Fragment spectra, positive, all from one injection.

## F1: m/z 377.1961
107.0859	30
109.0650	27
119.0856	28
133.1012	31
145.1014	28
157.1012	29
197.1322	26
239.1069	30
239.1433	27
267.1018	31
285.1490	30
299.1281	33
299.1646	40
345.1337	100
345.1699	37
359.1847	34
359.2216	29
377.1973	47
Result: Ion formula C21H29O6+; adduct and structure open. Eluted at 561 s.
Annotated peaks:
107.0859 = C8H11+
109.0650 = C7H9O+
119.0856 = C9H11+
133.1012 = C10H13+
197.1322 = C15H17+
239.1433 = C17H19O+
285.1490 = C18H21O3+ (loss of C3H8O3)
299.1281 = C18H19O4+ (loss of C3H10O2)
299.1646 = C19H23O3+ (loss of C2H6O3)
345.1699 = C20H25O5+ (loss of CH4O)
377.1973 = C21H29O6+ precursor

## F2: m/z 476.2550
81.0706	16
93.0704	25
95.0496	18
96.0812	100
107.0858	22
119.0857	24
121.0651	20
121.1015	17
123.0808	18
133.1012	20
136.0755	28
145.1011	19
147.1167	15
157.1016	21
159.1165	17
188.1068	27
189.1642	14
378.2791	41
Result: Mass differences fit H3PO4 to 378.2791. Small ions: 147.1167 C11H15+, 133.1012 C10H13+, 123.0808 C8H11O+, 121.1015 C9H13+, 121.0651 C8H9O+, 119.0857 C9H11+, 107.0858 C8H11+, 96.0812 C6H10N+, 95.0496 C6H7O+, 93.0704 C7H9+, 81.0706 C6H9+. Eluted at 571 s.

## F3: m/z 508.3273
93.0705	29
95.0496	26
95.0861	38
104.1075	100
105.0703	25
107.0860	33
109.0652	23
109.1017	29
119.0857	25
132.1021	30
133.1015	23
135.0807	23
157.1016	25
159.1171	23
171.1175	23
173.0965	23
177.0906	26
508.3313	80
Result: Tentative composition C28H46NO7+. Eluted at 574 s.
Annotated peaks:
93.0705 = C7H9+
95.0496 = C6H7O+
95.0861 = C7H11+
104.1075 = C5H14NO+
105.0703 = C8H9+
107.0860 = C8H11+
109.0652 = C7H9O+
109.1017 = C8H13+
119.0857 = C9H11+
132.1021 = C6H14NO2+
133.1015 = C10H13+
135.0807 = C9H11O+
159.1171 = C12H15+
171.1175 = C13H15+
177.0906 = C11H13O2+
508.3313 = C28H46NO7+ precursor

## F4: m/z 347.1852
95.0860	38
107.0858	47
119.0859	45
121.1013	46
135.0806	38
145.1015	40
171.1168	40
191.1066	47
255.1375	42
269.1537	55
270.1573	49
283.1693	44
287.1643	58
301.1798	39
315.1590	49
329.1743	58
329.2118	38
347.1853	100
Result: Ion formula C20H27O5+; adduct and structure open. Eluted at 567 s.
Annotated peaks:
95.0860 = C7H11+
107.0858 = C8H11+
119.0859 = C9H11+
121.1013 = C9H13+
135.0806 = C9H11O+
171.1168 = C13H15+
191.1066 = C12H15O2+
269.1537 = C18H21O2+ (loss of C2H6O3)
283.1693 = C19H23O2+ (loss of CH2O2 + H2O)
287.1643 = C18H23O3+ (loss of C2H4O2)
301.1798 = C19H25O3+ (loss of CH2O2)
315.1590 = C19H23O4+ (loss of CH4O)
347.1853 = C20H27O5+ precursor

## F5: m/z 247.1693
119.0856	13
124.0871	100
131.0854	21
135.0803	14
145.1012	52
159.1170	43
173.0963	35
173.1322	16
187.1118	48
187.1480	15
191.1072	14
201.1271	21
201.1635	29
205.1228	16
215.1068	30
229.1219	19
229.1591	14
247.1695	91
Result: Ion formula C16H23O2+; adduct and structure open. Eluted at 569 s.
Annotated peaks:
119.0856 = C9H11+
131.0854 = C10H11+
135.0803 = C9H11O+
159.1170 = C12H15+ (loss of C4H8O2)
173.1322 = C13H17+ (loss of C3H6O2)
187.1118 = C13H15O+ (loss of C3H8O)
187.1480 = C14H19+ (loss of C2H4O2)
191.1072 = C12H15O2+ (loss of C4H8)
201.1271 = C14H17O+ (loss of C2H6O)
201.1635 = C15H21+ (loss of CH2O2)
205.1228 = C13H17O2+ (loss of C3H6)
229.1591 = C16H21O+ (loss of H2O)
247.1695 = C16H23O2+ precursor

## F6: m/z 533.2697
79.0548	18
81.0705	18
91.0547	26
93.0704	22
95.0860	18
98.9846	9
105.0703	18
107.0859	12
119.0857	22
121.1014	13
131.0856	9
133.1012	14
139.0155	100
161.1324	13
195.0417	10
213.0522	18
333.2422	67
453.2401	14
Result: Ranked ion formulas (unconfirmed): C26H46O7PS+ (score 0.10, explains 100%). Small ions: 161.1324 C12H17+, 133.1012 C10H13+, 131.0856 C10H11+, 121.1014 C9H13+, 119.0857 C9H11+, 107.0859 C8H11+, 105.0703 C8H9+, 95.0860 C7H11+, 93.0704 C7H9+, 91.0547 C7H7+, 81.0705 C6H9+, 79.0548 C6H7+. Commonly read as 91.0547 (benzyl or tropylium), though other structures fit. Eluted at 571 s.

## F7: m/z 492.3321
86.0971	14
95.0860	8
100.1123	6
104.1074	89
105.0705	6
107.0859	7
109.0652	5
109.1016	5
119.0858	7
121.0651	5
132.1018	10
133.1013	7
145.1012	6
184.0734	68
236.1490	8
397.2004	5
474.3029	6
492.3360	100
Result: Ranked ion formulas (unconfirmed): C28H46NO6+ (score 0.85, explains 88%). If C28H46NO6+: fragment formulas: 236.1490 C10H22NO5+, 133.1013 C10H13+, 132.1018 C6H14NO2+, 121.0651 C8H9O+, 119.0858 C9H11+, 109.1016 C8H13+, 109.0652 C7H9O+, 107.0859 C8H11+, 105.0705 C8H9+, 104.1074 C5H14NO+, 100.1123 C6H14N+, 95.0860 C7H11+, 86.0971 C5H12N+. Eluted at 572 s.

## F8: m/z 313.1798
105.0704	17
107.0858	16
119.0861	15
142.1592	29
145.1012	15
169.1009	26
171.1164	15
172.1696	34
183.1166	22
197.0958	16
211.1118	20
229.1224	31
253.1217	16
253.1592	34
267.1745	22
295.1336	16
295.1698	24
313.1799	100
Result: Tentative composition C20H25O3+. Eluted at 569 s.
Annotated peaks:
105.0704 = C8H9+
107.0858 = C8H11+
119.0861 = C9H11+
169.1009 = C13H13+
171.1164 = C13H15+
183.1166 = C14H15+
197.0958 = C14H13O+
211.1118 = C15H15O+
229.1224 = C15H17O2+ (loss of C5H8O)
253.1592 = C18H21O+ (loss of C2H4O2)
267.1745 = C19H23O+ (loss of CH2O2)
295.1698 = C20H23O2+ (loss of H2O)
313.1799 = C20H25O3+ precursor

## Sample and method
Source given for the study: environmental samples
Mass spectrometer: Q Exactive
Preparation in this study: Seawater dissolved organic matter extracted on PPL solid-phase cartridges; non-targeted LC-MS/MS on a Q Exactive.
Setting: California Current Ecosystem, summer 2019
Extract: PPL solid-phase extraction
Material: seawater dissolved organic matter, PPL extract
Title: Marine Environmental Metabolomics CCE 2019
